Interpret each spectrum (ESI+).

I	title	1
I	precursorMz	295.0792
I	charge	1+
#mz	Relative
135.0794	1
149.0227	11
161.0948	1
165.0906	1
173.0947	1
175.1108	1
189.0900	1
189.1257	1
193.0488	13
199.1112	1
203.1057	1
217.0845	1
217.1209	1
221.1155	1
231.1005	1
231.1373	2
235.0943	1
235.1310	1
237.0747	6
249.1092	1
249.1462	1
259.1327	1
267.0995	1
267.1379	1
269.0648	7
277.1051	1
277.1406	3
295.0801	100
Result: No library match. Candidate ion formulas, none certain: C14H15O7+ 0.74. Under C14H15O7+: fragment formulas: 269.0648 C12H13O7+, 237.0747 C12H13O5+, 217.0845 C13H13O3+, 193.0488 C10H9O4+, 189.0900 C12H13O2+, 173.0947 C12H13O+, 165.0906 C10H13O2+, 161.0948 C11H13O+, 149.0227 C8H5O3+, 135.0794 C9H11O+. Mass differences fit C6H10O4 to 149.0227. Retention 7.6 min.

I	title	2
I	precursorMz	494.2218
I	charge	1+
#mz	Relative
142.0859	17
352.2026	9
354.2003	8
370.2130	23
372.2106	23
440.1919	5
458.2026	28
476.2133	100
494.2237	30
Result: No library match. Candidate ion formulas, none certain: C25H33N3NaO6+ 0.12. Mass differences fit H2O to 476.2133, 2 H2O to 458.2026. Small ions: 142.0859 C7H12NO2+. Retention 8.8 min.

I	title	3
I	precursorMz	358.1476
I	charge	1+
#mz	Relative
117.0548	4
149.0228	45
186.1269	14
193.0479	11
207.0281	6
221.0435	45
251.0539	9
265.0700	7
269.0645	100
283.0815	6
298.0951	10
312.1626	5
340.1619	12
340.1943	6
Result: Best ion formula, uncertain: C16H24NO8+. Another ion of the same compound would help confirm this. (p = 0.86). Retention 9.5 min.
Peak assignments: 269.0645 C12H13O7+ (C4H11NO lost); 265.0700 C13H13O6+ (C3H11NO2 lost); 193.0479 C10H9O4+ (C6H15NO4 lost); 186.1269 C13H16N+ (C3H8O8 lost); 149.0228 C8H5O3+; 117.0548 C5H9O3+

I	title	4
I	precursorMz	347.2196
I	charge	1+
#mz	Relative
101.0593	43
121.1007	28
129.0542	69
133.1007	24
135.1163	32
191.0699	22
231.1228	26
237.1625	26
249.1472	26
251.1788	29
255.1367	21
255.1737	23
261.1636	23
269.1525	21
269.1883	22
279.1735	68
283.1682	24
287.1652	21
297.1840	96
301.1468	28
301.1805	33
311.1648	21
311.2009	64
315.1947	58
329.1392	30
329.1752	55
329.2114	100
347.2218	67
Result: The ion is C21H31O4+. (p = 0.99). Retention 9.3 min.
Peak assignments: 347.2218 precursor; 315.1947 C20H27O3+ (CH4O lost); 297.1840 C20H25O2+ (CH6O2 lost); 283.1682 C19H23O2+ (C2H8O2 lost); 279.1735 C20H23O+ (CH8O3 lost); 269.1883 C19H25O+ (C2H6O3 lost); 269.1525 C18H21O2+ (C3H10O2 lost); 261.1636 C20H21+ (CH10O4 lost); 255.1737 C18H23O+ (C3H8O3 lost); 251.1788 C19H23+ (C2H8O4 lost); 249.1472 C15H21O3+ (C6H10O lost); 237.1625 C18H21+ (C3H10O4 lost); 191.0699 C11H11O3+ (C10H20O lost); 135.1163 C10H15+; 133.1007 C10H13+; 129.0542 C6H9O3+; 121.1007 C9H13+; 101.0593 C5H9O2+

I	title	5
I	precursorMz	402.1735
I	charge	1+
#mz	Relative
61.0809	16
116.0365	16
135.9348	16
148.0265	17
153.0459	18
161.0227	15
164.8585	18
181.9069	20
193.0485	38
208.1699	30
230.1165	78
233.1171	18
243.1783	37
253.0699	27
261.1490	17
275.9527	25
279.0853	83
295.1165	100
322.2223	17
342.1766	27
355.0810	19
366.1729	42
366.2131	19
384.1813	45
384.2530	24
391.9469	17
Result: Best ion formula, uncertain: C18H28NO9+. Another ion of the same compound would help confirm this. Retention 9.4 min.

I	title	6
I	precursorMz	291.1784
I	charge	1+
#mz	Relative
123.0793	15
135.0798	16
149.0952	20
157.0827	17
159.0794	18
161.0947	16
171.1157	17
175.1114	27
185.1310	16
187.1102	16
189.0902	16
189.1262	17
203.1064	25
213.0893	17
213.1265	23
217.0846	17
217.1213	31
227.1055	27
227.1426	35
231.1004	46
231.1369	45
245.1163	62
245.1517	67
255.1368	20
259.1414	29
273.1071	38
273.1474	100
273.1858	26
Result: The ion is C14H27O6+. Another ion of the same compound would help confirm this. Retention 8.4 min.

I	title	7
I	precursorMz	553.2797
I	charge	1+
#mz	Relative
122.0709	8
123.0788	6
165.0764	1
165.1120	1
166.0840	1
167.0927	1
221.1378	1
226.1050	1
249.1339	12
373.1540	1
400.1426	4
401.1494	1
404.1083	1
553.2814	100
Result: The ion is C23H46NaO13+. Another ion of the same compound would help confirm this. Retention 7.1 min.

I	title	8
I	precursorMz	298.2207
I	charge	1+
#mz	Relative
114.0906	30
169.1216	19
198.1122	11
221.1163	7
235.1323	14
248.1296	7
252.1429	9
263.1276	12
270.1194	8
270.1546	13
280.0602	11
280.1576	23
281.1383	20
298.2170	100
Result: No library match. No confident formula. Small ions: 114.0906 C6H12NO+. Retention 8.4 min.

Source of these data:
Source given for the study: environmental samples
Instrument: LTQ Orbitrap Elite
Study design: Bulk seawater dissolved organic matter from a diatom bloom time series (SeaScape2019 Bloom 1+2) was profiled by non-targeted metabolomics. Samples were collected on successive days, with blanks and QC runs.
Extract: solid phase extraction, PPL 200 mg
Material: bulk seawater dissolved organic matter
Project: IIN - SeaScape2019 Bloom1+2 Bulk Water Community Metabolome (DOM)
MassIVE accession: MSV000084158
